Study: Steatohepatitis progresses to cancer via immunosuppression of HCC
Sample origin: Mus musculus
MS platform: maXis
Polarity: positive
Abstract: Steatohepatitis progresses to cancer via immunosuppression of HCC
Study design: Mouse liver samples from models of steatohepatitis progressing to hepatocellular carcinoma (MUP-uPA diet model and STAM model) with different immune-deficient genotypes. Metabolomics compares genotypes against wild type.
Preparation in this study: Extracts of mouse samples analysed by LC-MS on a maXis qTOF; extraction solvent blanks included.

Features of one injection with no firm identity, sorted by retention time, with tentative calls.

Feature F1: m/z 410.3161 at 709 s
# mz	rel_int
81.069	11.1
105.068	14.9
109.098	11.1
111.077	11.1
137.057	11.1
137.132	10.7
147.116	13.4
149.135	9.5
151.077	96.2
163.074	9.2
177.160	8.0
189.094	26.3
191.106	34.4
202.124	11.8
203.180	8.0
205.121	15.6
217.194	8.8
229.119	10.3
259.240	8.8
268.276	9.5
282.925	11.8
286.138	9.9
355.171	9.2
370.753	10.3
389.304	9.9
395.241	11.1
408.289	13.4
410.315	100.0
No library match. No confident formula. Low-mass fragments fit 147.116 C11H15+, 137.132 C10H17+, 81.069 C6H9+.

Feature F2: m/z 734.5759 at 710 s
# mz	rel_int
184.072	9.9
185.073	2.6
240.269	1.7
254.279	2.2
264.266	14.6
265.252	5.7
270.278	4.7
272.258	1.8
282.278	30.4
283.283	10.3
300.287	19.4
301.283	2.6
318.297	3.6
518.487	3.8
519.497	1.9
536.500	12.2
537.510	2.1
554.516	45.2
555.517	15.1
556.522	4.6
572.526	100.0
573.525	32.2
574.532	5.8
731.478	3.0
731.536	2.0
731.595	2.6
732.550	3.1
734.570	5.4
The ion is C40H80NO10+.

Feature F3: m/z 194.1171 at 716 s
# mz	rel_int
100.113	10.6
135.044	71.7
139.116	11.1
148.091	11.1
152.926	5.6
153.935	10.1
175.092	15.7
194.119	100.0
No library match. Ranked ion formulas (unconfirmed): C11H16NO2+, score 0.12. Mass differences fit C3H9N to 135.044.

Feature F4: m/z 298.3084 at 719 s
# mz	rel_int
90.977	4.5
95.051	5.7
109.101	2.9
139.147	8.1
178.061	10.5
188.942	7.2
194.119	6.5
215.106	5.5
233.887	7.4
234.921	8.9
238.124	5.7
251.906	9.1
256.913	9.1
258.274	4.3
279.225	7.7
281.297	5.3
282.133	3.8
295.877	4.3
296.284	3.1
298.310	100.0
Ion formula probably C19H40NO+. This scan alone may not settle the call.

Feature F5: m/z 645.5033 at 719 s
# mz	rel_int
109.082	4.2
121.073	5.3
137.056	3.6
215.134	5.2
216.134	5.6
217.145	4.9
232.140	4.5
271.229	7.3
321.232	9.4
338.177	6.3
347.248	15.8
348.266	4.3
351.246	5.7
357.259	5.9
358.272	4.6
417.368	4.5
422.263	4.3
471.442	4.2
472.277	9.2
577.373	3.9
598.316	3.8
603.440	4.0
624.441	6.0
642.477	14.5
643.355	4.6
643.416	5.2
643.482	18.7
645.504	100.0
Ion formula probably C40H69O6+. This scan alone may not settle the call.

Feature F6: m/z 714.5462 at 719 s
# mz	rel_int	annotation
97.064	11.1	C6H9O+
101.072	10.1
107.091	11.1
135.118	11.4
250.259	17.4
255.250	12.8
262.216	10.4	C17H28NO+
262.251	98.0	C18H32N+
263.254	16.1
280.255	20.5
359.174	11.4
366.126	15.8
424.884	10.7
437.293	11.1
516.406	12.8
516.480	17.4
534.485	35.6	C34H64NO3+
535.476	17.4
538.512	15.1
539.450	15.4
556.523	26.2	C34H70NO4+
679.503	14.8
696.537	100.0	C40H74NO8+ loss of H2O
697.525	15.8	C40H73O9+ loss of NH3
697.598	14.4
698.543	16.4
711.497	13.1
711.562	27.2
Likely the lipid HexCer 34:2;O3 (C40H75NO9, [M+H]+).

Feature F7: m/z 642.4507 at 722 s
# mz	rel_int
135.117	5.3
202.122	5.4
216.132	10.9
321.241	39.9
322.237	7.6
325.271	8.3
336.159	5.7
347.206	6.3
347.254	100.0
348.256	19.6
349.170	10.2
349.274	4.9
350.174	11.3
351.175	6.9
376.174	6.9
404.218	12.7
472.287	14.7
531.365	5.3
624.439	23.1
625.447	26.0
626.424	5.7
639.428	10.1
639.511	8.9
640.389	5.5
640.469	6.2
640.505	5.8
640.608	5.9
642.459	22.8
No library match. Ranked ion formulas (unconfirmed): C34H64N3O6S+, score 0.12. Mass differences fit H2O to 624.439. Low-mass fragments fit 135.117 C10H15+.

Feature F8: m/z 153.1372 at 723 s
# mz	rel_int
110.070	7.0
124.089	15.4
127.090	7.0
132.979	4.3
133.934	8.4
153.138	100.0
Ion formula probably C9H17N2+. This scan alone may not settle the call.

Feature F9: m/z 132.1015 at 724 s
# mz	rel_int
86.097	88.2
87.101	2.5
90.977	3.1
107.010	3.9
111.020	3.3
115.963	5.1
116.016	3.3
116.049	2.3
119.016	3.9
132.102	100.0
The ion is C6H14NO2+. This scan alone may not settle the call.

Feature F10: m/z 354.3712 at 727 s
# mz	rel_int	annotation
82.077	1.1
87.043	1.5
109.065	1.2
121.103	1.3
135.119	1.8
144.135	0.9
153.992	0.9
184.879	0.9
199.036	1.1
202.048	1.0
213.111	0.9
217.071	0.9
218.000	1.8
260.201	1.1
264.960	1.7
268.297	2.4	C18H38N+ loss of C5H10O
282.259	1.2
284.262	1.0
284.292	12.5	C18H38NO+ loss of C5H10
288.854	1.1
296.198	1.7
299.086	1.3
312.940	1.0
329.917	0.9
331.208	1.4
352.302	0.9
352.352	2.2
354.370	100.0	precursor
C23H48NO+; most likely C23H47NO as [M+H]+. No structure assigned.

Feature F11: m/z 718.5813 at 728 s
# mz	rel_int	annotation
254.242	7.1
256.263	4.5	C16H34NO+
264.271	4.0
265.245	6.1
266.279	6.7
279.230	4.1	C18H31O2+
282.275	10.4	C18H36NO+
283.278	6.6
284.294	23.6	C18H38NO+
285.296	6.3
300.287	10.4	C18H38NO2+
302.308	7.5
318.299	4.8	C18H40NO3+
520.510	15.4
521.506	4.4	C38H65+
536.503	29.4	C34H66NO3+
537.520	8.9	C35H69O3+
538.520	43.8
539.521	19.4
554.511	32.3	C34H68NO4+
555.519	15.5
556.528	100.0	C34H70NO4+
557.530	39.4
558.536	21.2
715.521	4.4
715.561	4.5
716.555	4.1
718.589	18.6
C40H80NO9+; most likely C40H79NO9 as [M+H]+. No structure assigned.

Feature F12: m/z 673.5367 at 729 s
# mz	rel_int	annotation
83.087	4.5
118.069	3.9
125.132	4.1	C9H17+
135.118	9.0
149.137	6.6
159.118	4.5
161.130	5.1
163.112	3.8
177.163	3.6
211.148	3.7
215.180	3.7
221.155	4.3
222.161	3.9
231.178	3.5
235.168	6.5	C15H23O2+
247.165	10.0
261.183	3.6
263.238	4.8
281.247	25.3	C18H33O2+
282.249	4.9
299.256	18.9	C18H35O3+
321.257	5.5	C24H33+
339.265	9.0	C24H35O+
357.277	100.0	C24H37O2+
358.280	19.8
655.536	6.4
670.429	5.2
671.496	7.0
Tentatively CCCCCCCCC=CCCCCCCCC(=O)OC1CCC2(C)C(C1)CC(O)C1C2CC(O)C2(C)C(C(C)CCC(=O)O)CCC12 or a related isomer (C42H72O6, [M+H]+). This scan alone may not settle the call.

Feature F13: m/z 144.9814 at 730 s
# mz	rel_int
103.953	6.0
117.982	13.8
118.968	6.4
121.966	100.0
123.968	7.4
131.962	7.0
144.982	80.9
Reads as inorganic or metal-containing ion.

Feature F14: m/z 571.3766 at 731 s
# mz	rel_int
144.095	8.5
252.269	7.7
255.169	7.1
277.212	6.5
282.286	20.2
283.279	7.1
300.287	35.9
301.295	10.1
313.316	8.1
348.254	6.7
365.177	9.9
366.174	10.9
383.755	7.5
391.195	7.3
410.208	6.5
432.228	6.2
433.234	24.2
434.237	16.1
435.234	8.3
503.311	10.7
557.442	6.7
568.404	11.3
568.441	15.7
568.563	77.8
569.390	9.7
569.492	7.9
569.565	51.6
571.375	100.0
Ion formula probably C38H51O4+. This scan alone may not settle the call. Some main peaks are unassigned, so the spectrum may be mixed.

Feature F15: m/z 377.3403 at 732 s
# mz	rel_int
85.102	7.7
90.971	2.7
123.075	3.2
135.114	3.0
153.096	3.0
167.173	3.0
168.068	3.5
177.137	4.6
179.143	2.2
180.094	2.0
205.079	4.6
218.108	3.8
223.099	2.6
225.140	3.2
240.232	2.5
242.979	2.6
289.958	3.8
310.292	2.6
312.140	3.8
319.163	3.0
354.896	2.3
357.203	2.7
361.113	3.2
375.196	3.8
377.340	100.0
Ion formula probably C25H45O2+. This scan alone may not settle the call.
